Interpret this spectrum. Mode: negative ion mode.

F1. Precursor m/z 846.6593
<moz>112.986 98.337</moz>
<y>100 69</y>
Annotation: Tentative composition C48H93ClNO8-. This ion alone may not settle the call. Much of the strong signal is not assigned to this ion. Collision energy 27.5.
